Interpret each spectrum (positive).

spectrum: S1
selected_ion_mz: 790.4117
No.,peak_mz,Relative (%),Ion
1,383.229,100,
2,790.409,90,C41H56N7O9+ (precursor)
3,229.155,65,C11H21N2O3+
4,286.176,26,
5,261.123,20,C14H17N2O3+
6,384.231,20,
7,233.127,16,C13H17N2O2+
8,530.297,14,
9,408.191,10,
10,245.127,9,C14H17N2O2+
11,155.081,9,C7H11N2O2+
12,120.080,8,C8H10N+
13,217.134,8,C13H17N2O+
14,136.075,7,C8H10NO+
15,505.245,6,
16,230.114,6,
17,627.352,6,
18,562.262,5,
19,230.156,5,
20,350.217,5,
21,390.180,5,C23H24N3O3+
22,252.138,5,C17H18NO+
23,227.103,4,
24,337.225,4,
25,287.177,4,
26,788.501,4,
27,531.296,4,
28,548.274,4,
Interpretation: [M+H]+ of C41H55N7O9; probably CCC(C)C(NC(=O)C1CCCN1C(=O)CNC(=O)C1CCCN1C(=O)C(Cc1ccccc1)NC(=O)C1CCCN1C(=O)C(N)Cc1ccc(O)cc1)C(=O)O or a near isomer. Eluted at 284 s.
Ranked candidates for C41H55N7O9 [M+H]+: CCC(C)C(NC(=O)C1CCCN1C(=O)CNC(=O)C1CCCN1C(=O)C(Cc1ccccc1)NC(=O)C1CCCN1C(=O)C(N)Cc1ccc(O)cc1)C(=O)O, p=71%; other, p=29%

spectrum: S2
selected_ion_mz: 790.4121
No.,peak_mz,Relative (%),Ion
1,383.229,100,
2,790.411,93,C41H56N7O9+ (precursor)
3,229.155,63,C11H21N2O3+
4,286.175,26,
5,261.124,22,C14H17N2O3+
6,384.232,18,
7,233.129,17,C13H17N2O2+
8,530.297,15,
9,155.082,11,C7H11N2O2+
10,136.075,10,C8H10NO+
11,245.128,9,C14H17N2O2+
12,217.132,9,C13H17N2O+
13,230.115,9,
14,408.193,8,
15,120.080,7,C8H10N+
16,230.158,6,
17,505.247,6,
18,562.264,6,
19,627.351,5,
20,183.148,5,C10H19N2O+
21,390.183,5,
22,350.218,5,
23,337.226,5,
24,326.173,4,
25,365.218,4,
26,531.300,4,
27,262.126,4,
28,215.140,4,
Interpretation: [M+H]+ of C41H55N7O9; probably CCC(C)C(NC(=O)C1CCCN1C(=O)CNC(=O)C1CCCN1C(=O)C(Cc1ccccc1)NC(=O)C1CCCN1C(=O)C(N)Cc1ccc(O)cc1)C(=O)O or a near isomer. Eluted at 284 s.
Ranked candidates for C41H55N7O9 [M+H]+: CCC(C)C(NC(=O)C1CCCN1C(=O)CNC(=O)C1CCCN1C(=O)C(Cc1ccccc1)NC(=O)C1CCCN1C(=O)C(N)Cc1ccc(O)cc1)C(=O)O, p=71%; other, p=29%

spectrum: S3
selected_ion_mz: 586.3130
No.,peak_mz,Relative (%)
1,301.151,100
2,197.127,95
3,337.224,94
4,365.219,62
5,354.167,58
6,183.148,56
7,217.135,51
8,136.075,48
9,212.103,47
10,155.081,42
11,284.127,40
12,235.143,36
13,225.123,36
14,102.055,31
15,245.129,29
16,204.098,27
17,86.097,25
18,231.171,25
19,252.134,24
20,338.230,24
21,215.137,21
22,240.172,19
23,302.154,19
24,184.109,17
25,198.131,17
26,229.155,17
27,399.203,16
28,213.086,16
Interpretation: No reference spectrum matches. No confident formula. Low-mass fragments fit 102.055 C4H8NO2+, 86.097 C5H12N+. Commonly read as 86.097 (leucine or isoleucine immonium), though other structures fit. Eluted at 285 s.

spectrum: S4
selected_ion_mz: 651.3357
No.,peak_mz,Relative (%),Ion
1,229.155,100,C11H21N2O3+
2,212.103,35,C9H14N3O3+
3,440.250,20,
4,230.158,13,
5,309.145,10,
6,184.107,9,C8H14N3O2+
7,167.080,9,
8,195.077,8,C9H11N2O3+
9,213.104,6,
10,343.199,6,
11,183.149,5,C10H19N2O+
12,423.225,5,
13,230.113,5,C9H16N3O4+
14,441.254,4,
15,264.136,3,
16,310.147,3,
17,326.169,3,
18,284.124,3,
19,377.220,3,
20,244.132,2,
21,215.141,2,
22,211.145,2,
23,634.303,2,
24,245.129,2,
25,116.071,2,
26,365.219,2,
27,292.133,2,
28,217.132,2,
Interpretation: C30H47N6O10+; most likely C30H46N6O10 as [M+H]+. No structure assigned. This scan alone may not settle the call. Eluted at 290 s.

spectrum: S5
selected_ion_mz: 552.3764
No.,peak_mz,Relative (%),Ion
1,229.155,100,C11H21N2O3+
2,211.145,42,C11H19N2O2+
3,183.150,41,C10H19N2O+
4,231.098,28,C9H15N2O5+
5,230.160,15,
6,552.377,11,C28H50N5O6+ (precursor)
7,217.134,10,C13H17N2O+
8,337.227,10,
9,136.076,10,C8H10NO+
10,263.139,9,C14H19N2O3+
11,245.122,8,C9H17N4O4+
12,155.082,7,C7H11N2O2+
13,184.153,7,
14,235.141,6,C8H19N4O4+
15,365.220,6,C18H29N4O4+ loss of C10H21NO2
16,212.145,6,C15H18N+
17,324.231,6,
18,439.293,6,
19,342.239,5,C17H32N3O4+
20,226.122,5,C15H16NO+
21,252.135,5,C12H18N3O3+
22,399.201,4,
23,116.069,4,
24,244.162,4,
25,240.168,4,
26,110.072,4,
27,244.128,4,
28,342.183,4,
Interpretation: C28H50N5O6+; most likely C28H49N5O6 as [M+H]+. No structure assigned. Eluted at 291 s.
Ranked candidates for C28H49N5O6 [M+H]+: CC(C)CC(N)C(=O)N1CCCC1C(=O)NC(CC(C)C)C(=O)N1CCCC1C(=O)NC(CC(C)C)C(=O)O, p=11%; CCC(C)C(N)C(=O)N1CCCC1C(=O)NC(C(=O)N1CCCC1C(=O)NC(C(=O)O)C(C)CC)C(C)CC (in silico), p=4%; other, p=85%

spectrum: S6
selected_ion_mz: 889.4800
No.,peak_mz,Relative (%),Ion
1,383.229,100,
2,627.350,39,
3,889.478,32,C46H65N8O10+ (precursor)
4,229.154,24,C11H21N2O3+
5,384.232,21,
6,628.352,14,
7,286.177,10,
8,245.129,9,
9,263.141,8,
10,217.134,8,C13H17N2O+
11,360.191,7,
12,399.204,6,
13,530.298,5,
14,790.409,3,
15,235.145,3,
16,661.332,3,
17,629.358,3,
18,230.157,3,
19,507.262,3,
20,155.081,3,
21,385.235,3,
22,337.223,2,
23,479.263,2,
24,365.217,2,
25,361.194,2,
26,791.413,2,
27,246.131,2,
28,252.136,2,
Interpretation: [M+H]+ of C46H64N8O10; a weak lead is CCC(C)C(NC(=O)C1CCCN1C(=O)CNC(=O)C1CCCN1C(=O)C(Cc1ccccc1)NC(=O)C1CCCN1C(=O)C(Cc1ccc(O)cc1)NC(=O)C(N)C(C)C)C(=O)O or something close to it. Eluted at 293 s.
Ranked candidates for C46H64N8O10 [M+H]+: CCC(C)C(NC(=O)C1CCCN1C(=O)CNC(=O)C1CCCN1C(=O)C(Cc1ccccc1)NC(=O)C1CCCN1C(=O)C(Cc1ccc(O)cc1)NC(=O)C(N)C(C)C)C(=O)O, p=38%; other, p=62%

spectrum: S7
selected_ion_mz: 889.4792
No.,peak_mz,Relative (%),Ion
1,383.229,100,
2,627.350,39,
3,889.479,30,C46H65N8O10+ (precursor)
4,229.155,27,C11H21N2O3+
5,384.232,21,
6,628.353,14,
7,286.176,11,
8,245.129,10,C14H17N2O2+
9,217.133,10,C13H17N2O+
10,263.139,9,C14H19N2O3+
11,360.192,8,
12,399.203,6,
13,530.297,5,
14,235.144,4,
15,230.158,3,
16,790.412,3,
17,507.260,3,
18,155.081,3,
19,661.334,3,
20,629.356,3,
21,385.235,2,
22,337.224,2,
23,479.266,2,
24,365.218,2,
25,252.134,2,
26,287.180,2,
27,604.313,2,
28,361.195,2,
Interpretation: [M+H]+ of C46H64N8O10; a weak lead is CCC(C)C(NC(=O)C1CCCN1C(=O)CNC(=O)C1CCCN1C(=O)C(Cc1ccccc1)NC(=O)C1CCCN1C(=O)C(Cc1ccc(O)cc1)NC(=O)C(N)C(C)C)C(=O)O or something close to it. Likely class: Carboxylic acids and derivatives. Eluted at 296 s.
Ranked candidates for C46H64N8O10 [M+H]+: CCC(C)C(NC(=O)C1CCCN1C(=O)CNC(=O)C1CCCN1C(=O)C(Cc1ccccc1)NC(=O)C1CCCN1C(=O)C(Cc1ccc(O)cc1)NC(=O)C(N)C(C)C)C(=O)O, p=38%; other, p=62%

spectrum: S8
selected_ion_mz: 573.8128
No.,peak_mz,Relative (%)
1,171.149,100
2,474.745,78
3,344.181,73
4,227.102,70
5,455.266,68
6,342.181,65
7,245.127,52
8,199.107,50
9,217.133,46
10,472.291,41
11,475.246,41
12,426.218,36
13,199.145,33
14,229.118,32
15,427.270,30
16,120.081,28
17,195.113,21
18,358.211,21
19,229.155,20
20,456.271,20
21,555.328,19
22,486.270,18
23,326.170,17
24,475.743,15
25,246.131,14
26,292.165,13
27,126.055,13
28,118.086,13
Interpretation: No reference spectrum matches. No confident formula. Low-mass fragments fit 120.081 C8H10N+, 118.086 C5H12NO2+. Commonly read as 120.081 (phenylalanine immonium), though other structures fit. Eluted at 300 s.

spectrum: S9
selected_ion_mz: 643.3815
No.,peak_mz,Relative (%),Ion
1,183.149,100,C10H19N2O+
2,342.239,90,C17H32N3O4+
3,211.144,70,C11H19N2O2+
4,155.081,51,C7H11N2O2+
5,127.086,19,C6H11N2O+
6,343.242,19,
7,229.154,19,C11H21N2O3+
8,302.150,18,C16H20N3O3+
9,245.185,18,C12H25N2O3+
10,217.133,17,C13H17N2O+
11,284.139,16,C16H18N3O2+
12,399.202,16,C21H27N4O4+
13,643.380,14,C33H51N6O7+ (precursor)
14,484.293,12,
15,489.308,11,
16,245.129,11,C14H17N2O2+
17,212.146,11,
18,244.130,10,
19,184.152,9,
20,230.113,8,C9H16N3O4+
21,512.283,8,C27H38N5O5+ loss of C6H13NO2
22,371.209,8,C20H27N4O3+
23,120.082,6,
24,365.216,5,
25,274.154,5,C15H20N3O2+
26,227.102,5,
27,342.184,5,C24H24NO+
28,223.144,4,C12H19N2O2+
Interpretation: [M+H]+ of C33H50N6O7; a weak lead is CCC(C)C(NC(=O)C1CCCN1C(=O)C(Cc1ccccc1)NC(=O)C1CCCN1C(=O)CN)C(=O)NC(CC(C)C)C(=O)O or something close to it. Likely class: Polypeptides. Eluted at 301 s.
Ranked candidates for C33H50N6O7 [M+H]+: CCC(C)C(NC(=O)C(NC(=O)C1CCCN1C(=O)C(Cc1ccccc1)NC(=O)C1CCCN1C(=O)CN)C(C)CC)C(=O)O, p=9%; CCC(C)C(NC(=O)C1CCCN1C(=O)C(Cc1ccccc1)NC(=O)C1CCCN1C(=O)CN)C(=O)NC(CC(C)C)C(=O)O, p=3%; other, p=88%

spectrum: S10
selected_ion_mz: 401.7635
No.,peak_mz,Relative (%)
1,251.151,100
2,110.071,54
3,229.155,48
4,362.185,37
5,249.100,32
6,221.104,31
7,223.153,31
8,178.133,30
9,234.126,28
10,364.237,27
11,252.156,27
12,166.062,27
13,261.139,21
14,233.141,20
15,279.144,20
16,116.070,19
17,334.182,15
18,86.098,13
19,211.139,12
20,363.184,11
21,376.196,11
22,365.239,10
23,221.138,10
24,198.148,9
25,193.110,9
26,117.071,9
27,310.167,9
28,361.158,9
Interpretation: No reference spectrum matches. No confident formula. Low-mass fragments fit 116.070 C5H10NO2+. Eluted at 304 s.

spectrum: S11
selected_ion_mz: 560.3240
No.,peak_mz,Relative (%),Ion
1,226.117,100,C10H16N3O3+
2,229.154,90,C11H21N2O3+
3,344.181,89,C15H26N3O6+
4,217.134,76,C13H17N2O+
5,341.182,66,
6,468.245,61,
7,245.129,58,C14H17N2O2+
8,227.103,57,C10H15N2O4+
9,229.119,52,C10H17N2O4+
10,120.081,50,C8H10N+
11,342.184,49,C12H28N3O8+
12,215.139,47,C10H19N2O3+
13,339.204,46,C16H27N4O4+
14,243.134,39,C11H19N2O4+
15,213.087,38,C9H13N2O4+
16,136.076,38,C8H10NO+
17,440.247,38,
18,197.130,34,
19,183.152,34,
20,325.187,34,
21,211.147,33,C16H19+
22,244.124,29,C5H18N5O6+
23,169.134,29,C9H17N2O+
24,155.078,28,
25,326.169,28,
26,198.127,28,C14H16N+
27,438.278,26,C19H40N3O8+ loss of C6H6N2O
28,199.111,25,C14H15O+
Interpretation: Tentative composition C25H46N5O9+. This spectrum alone may not be enough to confirm it. Eluted at 306 s.

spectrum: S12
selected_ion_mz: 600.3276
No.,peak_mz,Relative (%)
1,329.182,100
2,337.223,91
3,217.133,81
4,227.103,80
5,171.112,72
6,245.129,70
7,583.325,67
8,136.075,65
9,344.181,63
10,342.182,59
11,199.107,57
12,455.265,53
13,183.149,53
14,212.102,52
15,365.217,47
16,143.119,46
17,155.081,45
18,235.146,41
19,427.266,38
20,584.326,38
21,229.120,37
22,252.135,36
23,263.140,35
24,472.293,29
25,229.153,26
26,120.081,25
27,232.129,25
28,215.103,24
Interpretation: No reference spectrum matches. No confident formula. Low-mass fragments fit 143.119 C7H15N2O+, 120.081 C8H10N+. Commonly read as 120.081 (phenylalanine immonium), though other structures fit. Eluted at 307 s.

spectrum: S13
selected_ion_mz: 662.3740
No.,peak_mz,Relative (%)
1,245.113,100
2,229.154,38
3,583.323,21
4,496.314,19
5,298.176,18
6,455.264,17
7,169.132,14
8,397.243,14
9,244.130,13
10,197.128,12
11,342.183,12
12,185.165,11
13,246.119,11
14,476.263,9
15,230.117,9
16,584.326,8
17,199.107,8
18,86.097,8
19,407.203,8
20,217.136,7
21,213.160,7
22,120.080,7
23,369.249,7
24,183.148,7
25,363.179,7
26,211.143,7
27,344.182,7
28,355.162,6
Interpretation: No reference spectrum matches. No confident formula. Low-mass fragments fit 120.080 C8H10N+, 86.097 C5H12N+. Eluted at 310 s.

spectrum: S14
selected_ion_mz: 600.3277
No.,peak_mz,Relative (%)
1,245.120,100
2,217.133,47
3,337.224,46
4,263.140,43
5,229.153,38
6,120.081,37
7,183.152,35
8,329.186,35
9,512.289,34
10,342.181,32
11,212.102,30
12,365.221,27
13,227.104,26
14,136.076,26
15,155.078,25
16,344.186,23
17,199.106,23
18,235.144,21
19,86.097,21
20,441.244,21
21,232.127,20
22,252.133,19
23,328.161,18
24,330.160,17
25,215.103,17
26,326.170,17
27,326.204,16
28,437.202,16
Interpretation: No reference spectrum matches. No confident formula. Low-mass fragments fit 120.081 C8H10N+, 86.097 C5H12N+. Commonly read as 120.081 (phenylalanine immonium), 86.097 (leucine or isoleucine immonium), though other structures fit. Eluted at 311 s.

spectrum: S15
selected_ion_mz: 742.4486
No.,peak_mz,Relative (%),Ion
1,211.144,100,C11H19N2O2+
2,441.307,87,
3,183.149,75,C10H19N2O+
4,742.449,52,C38H60N7O8+ (precursor)
5,155.082,47,C7H11N2O2+
6,324.229,36,C17H30N3O3+
7,512.288,33,C27H38N5O5+
8,231.169,33,C11H23N2O3+
9,399.199,33,
10,625.369,32,
11,484.293,27,
12,302.148,22,
13,229.155,21,C11H21N2O3+
14,230.116,20,
15,245.125,20,C9H17N4O4+
16,371.212,19,
17,284.139,19,C16H18N3O2+
18,442.309,18,
19,597.369,17,
20,212.149,17,
21,127.085,14,
22,626.374,14,
23,215.139,14,C10H19N2O3+
24,217.134,14,C13H17N2O+
25,244.129,12,
26,400.208,10,
27,358.211,9,C20H28N3O3+
28,485.290,9,
Interpretation: [M+H]+ of C38H59N7O8; a weak lead is CCC(C)C(NC(=O)C(NC(=O)C1CCCN1C(=O)C(Cc1ccccc1)NC(=O)C1CCCN1C(=O)CN)C(C)CC)C(=O)NC(C(=O)O)C(C)C or something close to it. Eluted at 313 s.
Ranked candidates for C38H59N7O8 [M+H]+: CCC(C)C(NC(=O)C(NC(=O)C1CCCN1C(=O)C(Cc1ccccc1)NC(=O)C1CCCN1C(=O)CN)C(C)CC)C(=O)NC(C(=O)O)C(C)C, p=42%; CCC(C)C(NC(=O)C1CCCN1C(=O)C(Cc1ccccc1)NC(=O)C1CCCN1C(=O)CN)C(=O)NC(CC(C)C)C(=O)NC(C(=O)O)C(C)C, p=12%; other, p=46%

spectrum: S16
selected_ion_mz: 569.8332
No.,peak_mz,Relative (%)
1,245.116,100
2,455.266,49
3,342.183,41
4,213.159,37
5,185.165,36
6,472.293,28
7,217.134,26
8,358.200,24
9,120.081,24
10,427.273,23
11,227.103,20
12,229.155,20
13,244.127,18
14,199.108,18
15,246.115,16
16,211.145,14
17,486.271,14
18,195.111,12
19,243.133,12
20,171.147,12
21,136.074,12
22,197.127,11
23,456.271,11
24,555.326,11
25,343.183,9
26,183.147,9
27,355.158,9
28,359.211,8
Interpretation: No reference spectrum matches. No confident formula. Low-mass fragments fit 120.081 C8H10N+. Commonly read as 120.081 (phenylalanine immonium), though other structures fit. Eluted at 314 s.

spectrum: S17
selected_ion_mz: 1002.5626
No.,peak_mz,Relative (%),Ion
1,383.229,100,
2,1002.562,59,C52H76N9O11+ (precursor)
3,627.351,56,
4,229.155,21,C11H21N2O3+
5,384.232,20,
6,790.413,19,
7,628.354,19,
8,620.344,10,
9,286.176,9,
10,791.416,8,
11,217.134,7,C13H17N2O+
12,376.224,7,
13,473.276,6,
14,592.350,6,
15,213.161,6,C11H21N2O2+
16,408.192,6,
17,245.128,6,C14H17N2O2+
18,399.203,6,
19,530.299,5,
20,388.187,5,
21,621.348,4,
22,774.418,4,
23,629.357,4,
24,380.196,4,
25,136.076,3,
26,261.123,3,
27,385.233,3,
28,185.163,3,
Interpretation: C52H76N9O11+; most likely C52H75N9O11 as [M+H]+. No structure assigned. Eluted at 316 s.

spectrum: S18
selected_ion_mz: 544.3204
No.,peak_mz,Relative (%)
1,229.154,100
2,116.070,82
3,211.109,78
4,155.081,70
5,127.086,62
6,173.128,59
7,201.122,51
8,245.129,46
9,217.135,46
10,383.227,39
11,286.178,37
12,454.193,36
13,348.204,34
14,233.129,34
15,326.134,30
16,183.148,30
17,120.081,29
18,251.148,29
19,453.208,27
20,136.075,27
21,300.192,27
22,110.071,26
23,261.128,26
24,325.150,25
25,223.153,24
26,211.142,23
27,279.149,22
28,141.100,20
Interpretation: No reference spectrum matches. No confident formula. Low-mass fragments fit 120.081 C8H10N+, 116.070 C5H10NO2+. Commonly read as 120.081 (phenylalanine immonium), though other structures fit. Eluted at 320 s.

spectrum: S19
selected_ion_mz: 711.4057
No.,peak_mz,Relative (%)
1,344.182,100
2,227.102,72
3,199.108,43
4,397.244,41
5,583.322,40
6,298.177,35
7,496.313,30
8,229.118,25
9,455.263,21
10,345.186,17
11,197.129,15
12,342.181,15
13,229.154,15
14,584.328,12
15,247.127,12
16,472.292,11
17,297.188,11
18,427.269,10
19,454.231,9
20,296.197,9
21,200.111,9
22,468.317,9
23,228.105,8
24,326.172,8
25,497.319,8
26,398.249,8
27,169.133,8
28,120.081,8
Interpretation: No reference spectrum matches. No confident formula. Low-mass fragments fit 120.081 C8H10N+. Eluted at 326 s.

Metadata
Source: Staphylococcus aureus
Mass spectrometer: impact
Run details: time: 1.0 h; medium: CA-MHB; strain: TCH1516; method: positive polarity, MS2
Data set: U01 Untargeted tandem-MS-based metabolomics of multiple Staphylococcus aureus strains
